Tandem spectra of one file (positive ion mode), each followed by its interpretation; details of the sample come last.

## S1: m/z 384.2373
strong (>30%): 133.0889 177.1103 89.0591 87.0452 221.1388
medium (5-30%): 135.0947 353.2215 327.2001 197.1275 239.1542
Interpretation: Likely formula C18H35NO6 ([M+Na]+, ion C18H35NNaO6+). Another ion of the same compound would help confirm this. Elutes at 192 s.

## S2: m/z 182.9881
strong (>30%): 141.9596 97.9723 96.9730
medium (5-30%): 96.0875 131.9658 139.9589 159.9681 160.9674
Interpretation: Reads as inorganic or metal-containing ion. This scan alone may not settle the call. Elutes at 194 s.

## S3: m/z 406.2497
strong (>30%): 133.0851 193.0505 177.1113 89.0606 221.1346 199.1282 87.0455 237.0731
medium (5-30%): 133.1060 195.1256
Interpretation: Low-mass fragments fit 89.0606 C4H9O2+, 87.0455 C4H7O2+. Often a marker: 89.0606 (polyethylene glycol unit); isomers are possible. No confident formula. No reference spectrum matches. Elutes at 196 s.

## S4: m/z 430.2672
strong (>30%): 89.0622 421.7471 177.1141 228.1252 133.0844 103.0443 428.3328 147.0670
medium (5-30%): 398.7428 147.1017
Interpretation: No confident formula. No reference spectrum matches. Elutes at 197 s.

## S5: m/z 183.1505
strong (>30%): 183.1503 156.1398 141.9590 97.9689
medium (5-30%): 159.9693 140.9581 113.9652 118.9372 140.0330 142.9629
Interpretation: Neutral losses: HCN to 156.1398. Ion formula probably C10H19N2O+. This scan alone may not settle the call. Elutes at 200 s.

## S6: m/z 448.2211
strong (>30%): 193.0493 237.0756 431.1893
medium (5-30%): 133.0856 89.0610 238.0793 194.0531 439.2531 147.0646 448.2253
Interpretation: Ion formula probably C20H34NO10+. This scan alone may not settle the call. Elutes at 200 s.
Structure candidates for C20H30O10 [M+NH4]+, most likely first: O=C(OCCOCCOCCO)c1ccc(C(=O)OCCOCCOCCO)cc1: 0.12; O=C(OCCOCCOCCO)c1ccccc1C(=O)OCCOCCOCCO: 0.10; something else: 0.78

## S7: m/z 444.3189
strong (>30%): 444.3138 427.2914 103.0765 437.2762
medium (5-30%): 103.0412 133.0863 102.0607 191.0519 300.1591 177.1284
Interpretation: Neutral losses: NH3 to 427.2914. No confident formula. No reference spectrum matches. Elutes at 202 s.

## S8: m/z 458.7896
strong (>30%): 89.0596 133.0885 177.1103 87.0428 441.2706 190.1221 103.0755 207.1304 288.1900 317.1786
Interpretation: Low-mass fragments fit 89.0596 C4H9O2+, 87.0428 C4H7O2+. Often a marker: 89.0596 (polyethylene glycol unit); isomers are possible. No confident formula. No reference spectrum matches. Elutes at 203 s.

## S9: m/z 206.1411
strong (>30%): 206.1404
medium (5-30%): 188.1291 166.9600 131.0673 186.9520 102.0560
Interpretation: Neutral losses: H2O to 188.1291. Composition C9H20NO4+; not identified further. This scan alone may not settle the call. Elutes at 204 s.

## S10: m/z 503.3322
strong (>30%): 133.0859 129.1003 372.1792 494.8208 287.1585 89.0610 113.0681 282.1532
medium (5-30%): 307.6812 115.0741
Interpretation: Low-mass fragments fit 89.0610 C4H9O2+. Often a marker: 89.0610 (polyethylene glycol unit); isomers are possible. Formula candidates: C25H47N2O8+ (score 0.10, explains 63%). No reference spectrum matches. Elutes at 205 s.

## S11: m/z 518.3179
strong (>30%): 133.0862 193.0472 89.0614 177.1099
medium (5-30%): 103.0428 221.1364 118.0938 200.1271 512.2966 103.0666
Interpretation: Ion formula probably C22H48NO12+. The call may need more than this one scan. Elutes at 209 s.

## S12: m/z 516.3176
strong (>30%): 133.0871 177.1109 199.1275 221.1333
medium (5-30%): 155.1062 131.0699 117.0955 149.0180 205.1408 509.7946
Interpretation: No confident formula. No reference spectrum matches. Elutes at 209 s.

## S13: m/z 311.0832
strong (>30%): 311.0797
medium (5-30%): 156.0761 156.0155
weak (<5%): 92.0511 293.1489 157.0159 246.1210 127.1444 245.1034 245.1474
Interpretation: [M+H]+ of C12H14N4O4S; best candidate, uncertain: Sulfadimethoxine, COc1cc(NS(=O)(=O)c2ccc(N)cc2)nc(OC)n1. Likely class: Benzene and substituted derivatives. Elutes at 211 s.
Structure candidates for C12H14N4O4S [M+H]+, most likely first: Sulfadimethoxine, COc1cc(NS(=O)(=O)c2ccc(N)cc2)nc(OC)n1: 0.57; Sulfadoxine, COc1ncnc(NS(=O)(=O)c2ccc(N)cc2)c1OC: 0.04; sulphamoprine, COc1cc(OC)nc(NS(=O)(=O)c2ccc(N)cc2)n1: 0.03; something else: 0.36

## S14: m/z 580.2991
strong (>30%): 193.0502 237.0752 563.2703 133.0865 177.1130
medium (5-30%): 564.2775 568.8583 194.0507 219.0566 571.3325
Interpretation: Neutral losses: NH3 to 563.2703. Likely formula C26H42O13 ([M+NH4]+, ion C26H46NO13+). This scan alone may not settle the call. Elutes at 212 s.
Structure candidates for C26H42O13 [M+NH4]+, most likely first: O=C(O)c1ccccc1C(=O)OCCOCCOCCOCCOCCOCCOCCOCCOCCO (in silico): 0.09; O=C(OCCOCCOCCOCCO)c1ccccc1C(=O)OCCOCCOCCOCCOCCO (in silico): 0.03; something else: 0.88

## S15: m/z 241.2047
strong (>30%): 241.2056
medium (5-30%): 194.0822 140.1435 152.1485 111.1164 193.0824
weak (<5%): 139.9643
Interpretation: Low-mass fragments fit 140.1435 C9H18N+. No confident formula. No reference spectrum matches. Elutes at 212 s.

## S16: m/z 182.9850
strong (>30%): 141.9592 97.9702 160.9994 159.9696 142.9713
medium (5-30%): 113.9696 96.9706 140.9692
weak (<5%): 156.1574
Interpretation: Reads as iron adduct ion (FeC5H7N2O2+). Elutes at 214 s.

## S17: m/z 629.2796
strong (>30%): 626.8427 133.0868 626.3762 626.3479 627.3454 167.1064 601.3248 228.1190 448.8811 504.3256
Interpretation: Composition C28H46NaO14+; not identified further. Another ion of the same compound would help confirm this. Much of the strong signal is not assigned to this ion. Elutes at 217 s.

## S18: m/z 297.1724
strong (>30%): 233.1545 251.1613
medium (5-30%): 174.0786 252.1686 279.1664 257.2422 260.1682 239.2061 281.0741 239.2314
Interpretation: Neutral losses: CH2O2 + H2O to 233.1545. Ion formula probably C16H25O5+. This scan alone may not settle the call. Elutes at 218 s.

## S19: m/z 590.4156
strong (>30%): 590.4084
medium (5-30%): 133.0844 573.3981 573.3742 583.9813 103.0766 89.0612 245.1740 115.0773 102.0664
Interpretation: Low-mass fragments fit 89.0612 C4H9O2+. Often a marker: 89.0612 (polyethylene glycol unit); isomers are possible. No confident formula. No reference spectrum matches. Elutes at 226 s.

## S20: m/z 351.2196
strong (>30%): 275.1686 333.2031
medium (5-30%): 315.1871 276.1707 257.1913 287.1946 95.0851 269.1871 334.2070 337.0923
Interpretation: Composition C20H31O5+; not identified further. This scan alone may not settle the call. Much of the strong signal is not assigned to this ion. Elutes at 226 s.

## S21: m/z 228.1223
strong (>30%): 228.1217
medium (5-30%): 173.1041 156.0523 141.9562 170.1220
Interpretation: Composition C9H19NNaO4+; not identified further. Another ion of the same compound would help confirm this. Elutes at 230 s.

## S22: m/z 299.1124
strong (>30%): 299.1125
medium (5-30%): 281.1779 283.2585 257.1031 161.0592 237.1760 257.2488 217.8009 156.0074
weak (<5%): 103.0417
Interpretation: Neutral losses: C2H2O to 257.1031. Ion formula probably C12H20NaO7+. Another ion of the same compound would help confirm this. Elutes at 232 s.

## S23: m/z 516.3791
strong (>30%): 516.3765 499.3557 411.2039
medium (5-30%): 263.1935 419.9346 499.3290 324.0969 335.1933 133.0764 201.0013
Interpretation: Neutral losses: NH3 to 499.3557. No confident formula. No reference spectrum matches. Elutes at 233 s.

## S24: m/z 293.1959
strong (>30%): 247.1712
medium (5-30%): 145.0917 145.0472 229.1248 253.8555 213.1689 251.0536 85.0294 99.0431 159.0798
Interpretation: Composition C14H29O6+; not identified further. This scan alone may not settle the call. Much of the strong signal is not assigned to this ion. Elutes at 234 s.

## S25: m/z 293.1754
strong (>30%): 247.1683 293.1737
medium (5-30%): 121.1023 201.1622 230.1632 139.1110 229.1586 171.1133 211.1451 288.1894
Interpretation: Neutral losses: CH2O2 to 247.1683. Fragments: 247.1683 C16H23O2+, 201.1622 C15H21+, 121.1023 C9H13+. Likely formula C17H24O4 ([M+H]+, ion C17H25O4+). Elutes at 236 s.

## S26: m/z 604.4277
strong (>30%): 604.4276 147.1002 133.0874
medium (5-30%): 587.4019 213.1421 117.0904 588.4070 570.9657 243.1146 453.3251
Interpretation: Neutral losses: NH3 to 587.4019. Formula candidates: C34H58N3O6+ (score 0.15, explains 77%). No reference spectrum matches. Elutes at 237 s.

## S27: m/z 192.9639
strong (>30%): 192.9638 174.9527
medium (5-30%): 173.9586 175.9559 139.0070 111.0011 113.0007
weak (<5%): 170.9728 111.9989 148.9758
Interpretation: Reads as inorganic or metal-containing ion. Elutes at 240 s.

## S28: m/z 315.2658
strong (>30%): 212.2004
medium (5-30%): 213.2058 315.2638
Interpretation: Composition C17H35N2O3+; not identified further. This scan alone may not settle the call. Elutes at 241 s.
Structure candidates for C17H34N2O3 [M+H]+, most likely first: 2-[3-(decanoylamino)propyl-dimethylazaniumyl]acetate, CCCCCCCCCC(=O)NCCC[N+](C)(C)CC(=O)[O-]: 0.48; something else: 0.52

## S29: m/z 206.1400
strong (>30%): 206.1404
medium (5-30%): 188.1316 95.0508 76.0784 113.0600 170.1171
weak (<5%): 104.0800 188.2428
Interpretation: Composition C9H20NO4+; not identified further. This scan alone may not settle the call. Elutes at 241 s.

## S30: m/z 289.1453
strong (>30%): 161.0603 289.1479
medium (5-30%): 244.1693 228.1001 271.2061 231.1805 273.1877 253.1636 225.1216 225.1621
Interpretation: Ion formula probably C17H21O4+. This scan alone may not settle the call. Elutes at 248 s.

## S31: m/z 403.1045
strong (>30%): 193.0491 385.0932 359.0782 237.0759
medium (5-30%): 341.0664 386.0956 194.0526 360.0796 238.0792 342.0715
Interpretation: Neutral losses: H2O to 385.0932. [M+H]+ of C20H18O9; best candidate, uncertain: O=C(O)c1ccc(C(=O)OCCOC(=O)c2ccc(C(=O)OCCO)cc2)cc1. Likely class: Benzene and substituted derivatives. Elutes at 250 s.
Structure candidates for C20H18O9 [M+H]+, most likely first: O=C(O)c1ccc(C(=O)OCCOC(=O)c2ccc(C(=O)OCCO)cc2)cc1: 0.57; O=C(O)c1ccc(C(=O)OCCOCCOC(=O)c2ccc(C(=O)O)cc2)cc1: 0.03; something else: 0.40

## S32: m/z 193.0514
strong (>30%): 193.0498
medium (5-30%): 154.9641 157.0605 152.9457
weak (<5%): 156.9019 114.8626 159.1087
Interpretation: Ion formula probably C10H9O4+. This scan alone may not settle the call. Elutes at 251 s.

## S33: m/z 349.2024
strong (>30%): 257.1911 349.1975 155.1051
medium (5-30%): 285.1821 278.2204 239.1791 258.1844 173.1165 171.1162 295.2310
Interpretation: Ion formula probably C20H29O5+. Elutes at 251 s.

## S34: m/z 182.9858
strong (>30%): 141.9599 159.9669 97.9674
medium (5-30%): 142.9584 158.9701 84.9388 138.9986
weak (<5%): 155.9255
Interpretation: Reads as inorganic or metal-containing ion. Elutes at 252 s.

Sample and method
Organism: Homo sapiens
Mass spectrometer: maXis
Preparation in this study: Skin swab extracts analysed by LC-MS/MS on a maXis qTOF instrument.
Material: skin swab extract
Title: skin swabs
Accession: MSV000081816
